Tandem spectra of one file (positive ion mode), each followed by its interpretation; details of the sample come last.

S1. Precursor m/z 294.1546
87.044 100 C4H7O2+
105.055 31 C4H9O3+
138.091 2
150.091 8 C9H12NO+
155.070 31 C8H11O3+
173.081 29 C8H13O4+
191.091 23 C8H15O5+
230.117 3
248.128 2
258.113 10
259.117 5 C12H19O6+ (H2O + NH3 lost)
276.123 16
Result: [M+NH4]+ of C12H20O7; best candidate, uncertain: 3R-[3R-(3R-Hydroxybutyryloxy)-butyryloxy)buteric acid, CC(O)CC(=O)OC(C)CC(=O)OC(C)CC(=O)O. Likely class: Carboxylic acids and derivatives. Retention time: 5.0 min.
Ranked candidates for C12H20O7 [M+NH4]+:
- 0.69 3R-[3R-(3R-Hydroxybutyryloxy)-butyryloxy)buteric acid, CC(O)CC(=O)OC(C)CC(=O)OC(C)CC(=O)O
- 0.31 something else

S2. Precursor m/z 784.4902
87.044 21 C4H7O2+
89.060 100 C4H9O2+ from *CCOCCO
117.091 2
131.070 6 C6H11O3+
133.086 61 C6H13O3+ from *CCOCCOCCO
175.097 3
177.112 12 C8H17O4+ from *CCOCCOCCOCCO
Result: Likely HO-PEG17-OH, OCCOCCOCCOCCOCCOCCOCCOCCOCCOCCOCCOCCOCCOCCOCCOCCOCCO (C34H70O18, [M+NH4]+). Likely class: Organooxygen compounds. Retention time: 5.2 min.
Ranked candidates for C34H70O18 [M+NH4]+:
- 0.87 HO-PEG17-OH, OCCOCCOCCOCCOCCOCCOCCOCCOCCOCCOCCOCCOCCOCCOCCOCCOCCO
- 0.13 something else

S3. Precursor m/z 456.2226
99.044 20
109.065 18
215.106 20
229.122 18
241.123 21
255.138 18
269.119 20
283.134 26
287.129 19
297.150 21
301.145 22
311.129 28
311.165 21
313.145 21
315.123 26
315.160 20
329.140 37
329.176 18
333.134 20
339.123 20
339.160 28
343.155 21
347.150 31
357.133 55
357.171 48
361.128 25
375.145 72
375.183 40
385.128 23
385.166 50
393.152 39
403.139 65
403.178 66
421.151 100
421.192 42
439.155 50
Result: C22H34NO9+; most likely C22H30O9 as [M+NH4]+. No structure assigned. Retention time: 5.2 min.

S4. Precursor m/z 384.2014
123.044 14 C7H7O2+
145.101 14 C11H13+
171.117 16 C13H15+
173.096 14 C12H13O+
187.112 15 C13H15O+
201.091 13 C13H13O2+
213.127 13
215.107 20
217.122 13 C14H17O2+
229.122 21
231.138 16 C15H19O2+
243.102 14
243.138 22 C16H19O2+
257.117 28 C16H17O3+
257.153 20 C17H21O2+
259.133 17 C16H19O3+
261.112 16
267.138 13 C18H19O2+
271.133 15 C17H19O3+
275.128 29 C16H19O4+
285.112 29 C17H17O4+ (C2H13NO3 lost)
285.148 40 C18H21O3+ (CH9NO4 lost)
289.107 14 C16H17O5+ (C3H13NO2 lost)
289.143 14 C17H21O4+ (C2H9NO3 lost)
303.123 54 C17H19O5+ (C2H11NO2 lost)
303.159 44 C18H23O4+ (CH7NO3 lost)
313.107 13
313.144 26 C19H21O4+ (H9NO3 lost)
321.133 51 C17H21O6+ (C2H9NO lost)
321.169 18 C18H25O5+ (CH5NO2 lost)
331.117 47
331.154 62 C19H23O5+ (2 H2O + NH3 lost)
349.128 100
349.165 72 C19H25O6+ (H2O + NH3 lost)
367.138 64
367.176 39 C19H27O7+ (NH3 lost)
Result: C19H30NO7+; most likely C19H26O7 as [M+NH4]+. No structure assigned. Retention time: 5.2 min.

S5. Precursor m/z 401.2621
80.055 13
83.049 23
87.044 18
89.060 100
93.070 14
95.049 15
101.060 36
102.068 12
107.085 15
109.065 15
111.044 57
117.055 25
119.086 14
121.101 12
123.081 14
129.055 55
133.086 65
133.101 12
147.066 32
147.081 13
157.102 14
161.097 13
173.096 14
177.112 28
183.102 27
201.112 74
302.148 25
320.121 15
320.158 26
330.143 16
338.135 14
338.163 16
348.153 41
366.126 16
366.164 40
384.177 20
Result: Small ions: 173.096 C12H13O+, 157.102 C12H13+, 147.066 C6H11O4+, 133.101 C10H13+, 133.086 C6H13O3+, 129.055 C6H9O3+, 123.081 C8H11O+, 121.101 C9H13+, 119.086 C9H11+, 117.055 C5H9O3+, 111.044 C6H7O2+, 109.065 C7H9O+, 107.085 C8H11+, 101.060 C5H9O2+, 95.049 C6H7O+, 93.070 C7H9+, 89.060 C4H9O2+, 87.044 C4H7O2+, 83.049 C5H7O+. Commonly read as 133.086 (polyethylene glycol unit), 89.060 (polyethylene glycol unit), though other structures fit. No confident formula. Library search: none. Retention time: 5.2 min.

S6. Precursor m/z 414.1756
89.060 34 C4H9O2+
103.039 26 C4H7O3+
117.055 17 C5H9O3+
133.086 20 C6H13O3+
203.107 17 C13H15O2+
227.108 17 C15H15O2+
229.123 17 C15H17O2+
243.138 17 C16H19O2+
245.117 18 C15H17O3+
259.133 18 C16H19O3+
269.117 18 C17H17O3+
271.133 18 C17H19O3+
273.112 23 C16H17O4+
287.127 35 C17H19O4+
287.163 20 C18H23O3+
289.143 18 C17H21O4+
297.148 21
301.143 17
305.138 26 C17H21O5+
315.122 38 C18H19O5+ (CH9NO4 lost)
315.159 40
319.117 21
319.153 17 C18H23O5+ (CH5NO4 lost)
333.132 63 C18H21O6+ (CH7NO3 lost)
333.169 41
337.128 17 C17H21O7+ (C2H7NO2 lost)
343.116 25
343.154 36
351.143 60 C18H23O7+ (CH5NO2 lost)
351.181 17
361.127 57
361.165 69
379.138 100
379.176 64
397.148 50 C19H25O9+ (NH3 lost)
397.187 17
Result: C19H28NO9+; most likely C19H24O9 as [M+NH4]+. No structure assigned. Retention time: 5.2 min.

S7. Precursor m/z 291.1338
119.086 3 C9H11+
124.076 8 C7H10NO+
130.050 3 C5H8NO3+
136.039 3 C7H6NO2+
137.024 3 C7H5O3+
138.091 9 C8H12NO+
140.071 7 C7H10NO2+
143.086 2 C11H11+
145.101 3 C11H13+
154.050 12 C7H8NO3+
157.101 4 C12H13+
159.117 2 C12H15+
171.117 3 C13H15+
173.096 3 C12H13O+
185.133 2 C14H17+
200.107 6 C13H14NO+ (C2H5NO3 lost)
216.103 4 C13H14NO2+ (C2H5NO2 lost)
218.118 4 C13H16NO2+ (C2H3NO2 lost)
227.118 3 C14H15N2O+ (CH2O2 + H2O lost)
228.102 29 C14H14NO2+ (CH5NO2 lost)
229.110 3 C14H15NO2+•
231.112 2 C13H15N2O2+ (C2H4O2 lost)
242.105 7 C14H14N2O2+•
243.044 4
243.113 10 C14H15N2O2+ (CH4O2 lost)
244.121 5 C14H16N2O2+•
245.130 22
246.112 14 C14H16NO3+ (CH3NO lost)
255.112 6 C15H15N2O2+ (2 H2O lost)
256.097 4 C15H14NO3+ (H2O + NH3 lost)
260.116 2
261.123 4 C14H17N2O3+ (CH2O lost)
273.124 25 C15H17N2O3+ (H2O lost)
273.151 3
274.108 14 C15H16NO4+ (NH3 lost)
291.134 100 precursor
Result: C15H19N2O4+; most likely C15H18N2O4 as [M+H]+. No structure assigned. Retention time: 5.2 min.

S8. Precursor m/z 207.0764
79.054 2
85.028 2
91.054 9 C7H7+
92.049 9 C6H6N+
94.065 10 C6H8N+
95.049 3
104.049 2
105.070 3
106.065 7 C7H8N+
107.085 2
117.057 6
118.065 3 C8H8N+ (C2H3NO3 lost)
119.060 23 C7H7N2+ (C3H4O3 lost)
119.085 3 C9H11+ (CN2O3 lost)
120.044 10 C7H6NO+ (C3H5NO2 lost)
121.076 11 C7H9N2+ (C3H2O3 lost)
123.081 2
128.049 2
129.057 4
132.044 8 C8H6NO+ (C2H5NO2 lost)
133.101 3
134.060 14 C8H8NO+ (C2H3NO2 lost)
135.055 10 C7H7N2O+ (C3H4O2 lost)
136.039 2
146.060 73 C9H8NO+ (CH3NO2 lost)
147.055 14 C8H7N2O+ (C2H4O2 lost)
147.068 2
147.079 3
147.117 3
149.096 4
160.039 5 C9H6NO2+ (CH5NO lost)
161.096 3
178.050 6 C9H8NO3+ (CH3N lost)
189.090 2
189.127 3
207.077 100 precursor
Result: C10H11N2O3+; most likely C10H10N2O3 as [M+H]+. No structure assigned. Retention time: 5.2 min.

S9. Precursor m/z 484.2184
83.049 28 C5H7O+
95.049 27 C6H7O+
107.086 38 C8H11+
109.065 31 C7H9O+
119.086 27 C9H11+
121.065 24 C8H9O+
139.076 28 C8H11O2+
151.076 23 C9H11O2+
161.096 25 C11H13O+
163.075 26 C10H11O2+
173.096 29 C12H13O+
203.107 26 C13H15O2+
283.133 27
297.149 24
311.128 26
315.160 24 C19H23O4+
325.143 30 C20H21O4+
339.159 34 C21H23O4+
343.154 33 C20H23O5+
357.132 27
357.170 36 C21H25O5+
367.154 39 C22H23O5+
371.148 29 C21H23O6+
385.126 30
385.165 69 C22H25O6+ (CH9NO4 lost)
389.162 30
403.137 39
403.181 77
413.156 58
421.148 31 C21H25O9+ (C2H9NO lost)
421.198 28
431.171 100 C23H27O8+ (2 H2O + NH3 lost)
449.138 49
449.188 96
467.152 27
467.205 23
Result: C23H34NO10+; most likely C23H30O10 as [M+NH4]+. No structure assigned. Retention time: 5.3 min.

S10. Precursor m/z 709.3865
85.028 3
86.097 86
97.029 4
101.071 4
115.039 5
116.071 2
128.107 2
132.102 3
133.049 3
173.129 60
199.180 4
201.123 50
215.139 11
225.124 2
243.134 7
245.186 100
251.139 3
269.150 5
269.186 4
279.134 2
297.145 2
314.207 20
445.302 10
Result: Small ions: 173.129 C8H17N2O2+, 86.097 C5H12N+. Commonly read as 86.097 (leucine or isoleucine immonium), though other structures fit. Formula candidates: C31H57N4O14+ (100% of fragment height). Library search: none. Retention time: 5.3 min.

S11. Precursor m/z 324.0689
85.029 10 C4H5O2+
95.049 8 C6H7O+
103.039 4 C4H7O3+
105.034 100 C7H5O+
147.026 12 C9H7S+
151.075 6
152.079 6
165.091 6
166.095 5
187.062 11 C11H9NO2+•
189.127 4
190.132 6
204.147 4
207.138 7
208.142 18
222.157 6
232.106 5
237.037 11 C15H9OS+ (C3H5NO2 lost)
243.102 6
243.138 6
248.137 9
250.069 11 C16H12NS+ (C2H2O3 lost)
261.110 4
261.148 5
271.098 4
271.133 6
278.064 77 C17H12NOS+ (CH2O2 lost)
278.141 4
288.165 7
289.111 11
289.144 12
306.136 9
306.178 39
307.121 12
307.155 14
324.069 16 precursor
Result: C18H14NO3S+; most likely C18H13NO3S as [M+H]+. No structure assigned. Retention time: 5.3 min.

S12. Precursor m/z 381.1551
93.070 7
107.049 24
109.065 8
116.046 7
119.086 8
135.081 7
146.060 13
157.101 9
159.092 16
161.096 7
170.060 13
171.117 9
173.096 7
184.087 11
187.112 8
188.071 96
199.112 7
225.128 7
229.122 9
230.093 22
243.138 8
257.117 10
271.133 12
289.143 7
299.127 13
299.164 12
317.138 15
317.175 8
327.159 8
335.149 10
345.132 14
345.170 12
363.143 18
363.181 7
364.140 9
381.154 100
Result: Best ion formula, uncertain: C19H25O8+. A better scan would help confirm this. Retention time: 5.4 min.

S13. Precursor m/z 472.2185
83.049 25 C5H7O+
87.044 49 C4H7O2+
89.060 36 C4H9O2+
95.086 24 C7H11+
99.044 27 C5H7O2+
103.039 54 C4H7O3+
107.086 25 C8H11+
109.065 26 C7H9O+
123.080 28 C8H11O+
127.075 27 C7H11O2+
133.086 34 C6H13O3+
135.080 24 C9H11O+
173.096 22 C12H13O+
285.148 23
295.133 22 C19H19O3+
309.148 23 C20H21O3+
313.144 30 C19H21O4+
327.160 32 C20H23O4+
331.154 25 C19H23O5+
341.138 24 C20H21O5+
345.133 28 C19H21O6+
345.171 28 C20H25O5+
355.154 33 C21H23O5+
359.149 30 C20H23O6+
373.127 25
373.165 67 C21H25O6+ (CH9NO4 lost)
377.163 29
383.147 25
391.137 40
391.176 61 C21H27O7+ (CH7NO3 lost)
401.157 52
409.142 29
419.172 100
437.139 43
437.190 74
455.202 27
Result: C22H34NO10+; most likely C22H30O10 as [M+NH4]+. No structure assigned. Retention time: 5.4 min.

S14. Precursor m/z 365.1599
93.070 35 C7H9+
107.086 44 C8H11+
109.065 36 C7H9O+
119.086 37 C9H11+
123.080 37 C8H11O+
133.101 35 C10H13+
143.086 41 C11H11+
145.101 40 C11H13+
157.101 49 C12H13+
159.117 36 C12H15+
161.096 34 C11H13O+
171.117 40 C13H15+
173.096 38 C12H13O+
187.111 36 C13H15O+
199.112 43 C14H15O+
213.127 38 C15H17O+
227.142 36
241.097 93
241.123 44 C16H17O2+
255.112 64
255.138 57 C17H19O2+
259.133 39 C16H19O3+
273.120 41
283.107 100
283.134 53
287.131 45
301.115 46
301.145 79 C18H21O4+ (CH2O2 + H2O lost)
315.133 51
319.155 62 C18H23O5+ (CH2O2 lost)
329.139 68 C19H21O5+ (2 H2O lost)
329.175 49
333.144 62
347.150 91 C19H23O6+ (H2O lost)
347.187 57
365.160 99 precursor
Result: C19H25O7+; most likely C19H24O7 as [M+H]+. No structure assigned. Retention time: 5.4 min.

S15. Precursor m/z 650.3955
87.044 100 C4H7O2+
89.060 27 C4H9O2+
103.039 5 C4H7O3+
117.055 8 C5H9O3+
131.070 5 C6H11O3+
133.086 17 C6H13O3+
177.112 4
219.123 3
Result: Likely CC(=O)OCCOCCOCCOCCOCCOCCOCCOCCOCCOCCOCCOCCOCCO (C28H56O15, [M+NH4]+). Likely class: Carboxylic acids and derivatives. Retention time: 5.4 min.
Ranked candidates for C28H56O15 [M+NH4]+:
- 0.75 CC(=O)OCCOCCOCCOCCOCCOCCOCCOCCOCCOCCOCCOCCOCCO
- 0.25 something else

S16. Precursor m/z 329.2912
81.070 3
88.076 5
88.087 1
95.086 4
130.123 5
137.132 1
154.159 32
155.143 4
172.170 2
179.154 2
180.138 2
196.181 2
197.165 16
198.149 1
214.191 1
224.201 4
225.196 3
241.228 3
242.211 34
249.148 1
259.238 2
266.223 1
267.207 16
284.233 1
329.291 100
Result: Small ions: 172.170 C10H22NO+, 154.159 C10H20N+, 130.123 C7H16NO+, 95.086 C7H11+, 88.076 C4H10NO+, 81.070 C6H9+. Formula candidates: C17H37N4O2+ (91% of fragment height). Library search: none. Retention time: 5.5 min.

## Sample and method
Source given for the study: environmental samples
Instrument: Q Exactive
Study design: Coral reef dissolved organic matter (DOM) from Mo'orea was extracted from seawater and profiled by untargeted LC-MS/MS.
Method: Q Exactive LC-MS/MS, PPL extract
Material: seawater DOM (PPL extract)
Setting: coral reef, Mo'orea
Dataset: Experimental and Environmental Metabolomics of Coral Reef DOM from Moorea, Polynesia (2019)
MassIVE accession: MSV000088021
